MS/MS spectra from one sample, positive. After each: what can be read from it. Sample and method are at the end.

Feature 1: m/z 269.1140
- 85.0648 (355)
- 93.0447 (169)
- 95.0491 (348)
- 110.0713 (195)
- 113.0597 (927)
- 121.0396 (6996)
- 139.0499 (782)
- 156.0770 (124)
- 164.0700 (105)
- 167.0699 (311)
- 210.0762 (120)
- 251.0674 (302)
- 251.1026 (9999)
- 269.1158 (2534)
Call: Precursor loses H2O to 251.1026. Ranked ion formulas (unconfirmed): C12H17N2O5+ 0.81. The first would be C12H16N2O5 as [M+H]+. Assuming C12H17N2O5+: main product ions: 251.1026 C12H15N2O4+, 139.0499 C6H7N2O2+, 121.0396 C6H5N2O+, 113.0597 C6H9O2+. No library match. RT 0.6 min.

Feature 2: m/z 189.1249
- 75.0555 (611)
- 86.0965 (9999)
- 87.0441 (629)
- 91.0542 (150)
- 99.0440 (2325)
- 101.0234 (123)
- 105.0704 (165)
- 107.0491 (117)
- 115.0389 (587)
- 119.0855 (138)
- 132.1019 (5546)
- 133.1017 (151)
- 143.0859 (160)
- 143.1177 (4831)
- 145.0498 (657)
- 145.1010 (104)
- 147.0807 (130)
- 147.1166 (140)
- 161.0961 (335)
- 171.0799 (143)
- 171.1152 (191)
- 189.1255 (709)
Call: By mass alone: 143.1177 C7H15N2O+, 132.1019 C6H14NO2+, 115.0389 C5H7O3+, 99.0440 C5H7O2+, 87.0441 C4H7O2+, 86.0965 C5H12N+, 75.0555 C2H7N2O+. Possible markers: 86.0965 (leucine or isoleucine immonium). No formula scored well. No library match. RT 0.6 min.

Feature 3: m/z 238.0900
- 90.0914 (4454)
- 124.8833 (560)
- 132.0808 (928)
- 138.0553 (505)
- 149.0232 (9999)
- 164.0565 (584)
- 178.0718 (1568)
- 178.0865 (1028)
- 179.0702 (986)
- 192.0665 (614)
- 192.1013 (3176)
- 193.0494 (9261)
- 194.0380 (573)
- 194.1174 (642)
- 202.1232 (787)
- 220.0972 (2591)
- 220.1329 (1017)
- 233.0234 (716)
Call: [M+H]+ of C11H12N2O4; best candidate, uncertain: Formylkynurenine, NC(CC(=O)c1ccccc1NC=O)C(=O)O. What was isolated is the M+1 isotope of that ion. RT 0.7 min.

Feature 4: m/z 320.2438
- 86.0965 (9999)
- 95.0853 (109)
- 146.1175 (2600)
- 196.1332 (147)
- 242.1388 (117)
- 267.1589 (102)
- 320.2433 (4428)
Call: By mass alone: 146.1175 C7H16NO2+, 86.0965 C5H12N+. Possible markers: 86.0965 (leucine or isoleucine immonium). Ranked ion formulas (unconfirmed): C16H34NO5+ 0.48. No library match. RT 2.4 min.

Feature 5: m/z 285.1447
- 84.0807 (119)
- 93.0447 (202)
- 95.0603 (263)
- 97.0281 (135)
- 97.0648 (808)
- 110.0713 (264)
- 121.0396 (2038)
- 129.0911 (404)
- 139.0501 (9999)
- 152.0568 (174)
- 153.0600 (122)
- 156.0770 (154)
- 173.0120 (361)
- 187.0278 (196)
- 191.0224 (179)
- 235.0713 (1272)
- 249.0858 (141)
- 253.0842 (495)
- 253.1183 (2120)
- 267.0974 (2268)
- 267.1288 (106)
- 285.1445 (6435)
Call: Ion formula probably C13H21N2O5+. A better scan would help confirm this. RT 0.5 min.
Peak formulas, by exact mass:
  285.1445 = C13H21N2O5+ (precursor)
  253.1183 = C12H17N2O4+
  139.0501 = C6H7N2O2+
  129.0911 = C7H13O2+
  121.0396 = C6H5N2O+
  97.0648 = C6H9O+

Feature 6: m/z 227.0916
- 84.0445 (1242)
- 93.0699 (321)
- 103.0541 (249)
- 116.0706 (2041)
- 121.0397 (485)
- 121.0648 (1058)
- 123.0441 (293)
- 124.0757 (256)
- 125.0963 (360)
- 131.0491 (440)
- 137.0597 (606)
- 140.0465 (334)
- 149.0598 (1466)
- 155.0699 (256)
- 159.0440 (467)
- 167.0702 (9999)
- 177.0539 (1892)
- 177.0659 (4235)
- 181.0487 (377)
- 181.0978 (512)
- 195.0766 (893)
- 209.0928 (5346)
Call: Likely formula C11H14O5 ([M+H]+, ion C11H15O5+). RT 0.5 min.
Peak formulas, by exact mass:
  177.0539 = C10H9O3+
  167.0702 = C9H11O3+
  159.0440 = C10H7O2+
  149.0598 = C9H9O2+
  137.0597 = C8H9O2+
  131.0491 = C9H7O+
  121.0648 = C8H9O+

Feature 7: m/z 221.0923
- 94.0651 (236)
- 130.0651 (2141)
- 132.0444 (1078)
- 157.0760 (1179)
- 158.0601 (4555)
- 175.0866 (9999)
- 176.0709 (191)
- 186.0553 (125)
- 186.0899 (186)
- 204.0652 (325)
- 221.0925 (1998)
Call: [M+H]+ of C11H12N2O3; best candidate, uncertain: Oxindolylalanine, NC(CC1C(=O)Nc2ccccc21)C(=O)O. Class: Indoles and derivatives. RT 0.6 min.
Possible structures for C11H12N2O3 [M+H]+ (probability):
  Oxindolylalanine, NC(CC1C(=O)Nc2ccccc21)C(=O)O (0.64)
  O=C(O)C1CC2c3ccccc3NOC2N1 (0.04)
  2-(3-amino-2-oxo-3,4-dihydro-1H-quinolin-4-yl)acetic acid, NC1C(=O)Nc2ccccc2C1CC(=O)O (0.04)
  O=C(O)C1CC2(O)c3ccccc3NC2N1 (0.03)
  not listed (0.25)
Peak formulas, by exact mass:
  221.0925 = C11H13N2O3+ (precursor)
  175.0866 = C10H11N2O+
  158.0601 = C10H8NO+
  157.0760 = C10H9N2+
  132.0444 = C8H6NO+
  130.0651 = C9H8N+

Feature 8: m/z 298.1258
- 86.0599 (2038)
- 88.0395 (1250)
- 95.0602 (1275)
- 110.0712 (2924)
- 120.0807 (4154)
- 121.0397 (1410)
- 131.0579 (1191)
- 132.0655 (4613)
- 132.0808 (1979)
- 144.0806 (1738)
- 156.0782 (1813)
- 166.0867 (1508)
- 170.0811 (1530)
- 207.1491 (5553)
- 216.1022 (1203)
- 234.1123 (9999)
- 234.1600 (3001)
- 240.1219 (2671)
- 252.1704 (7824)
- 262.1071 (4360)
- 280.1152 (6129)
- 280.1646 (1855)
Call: Ion formula C12H21NNaO6+; adduct and structure open. This ion alone may not settle the call. RT 0.6 min.

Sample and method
Study organism: Homo sapiens
MS platform: Q Exactive
Preparation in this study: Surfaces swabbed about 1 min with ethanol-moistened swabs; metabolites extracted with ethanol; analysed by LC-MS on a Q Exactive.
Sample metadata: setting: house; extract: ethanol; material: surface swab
Project: Homechem LCMS data
Tags: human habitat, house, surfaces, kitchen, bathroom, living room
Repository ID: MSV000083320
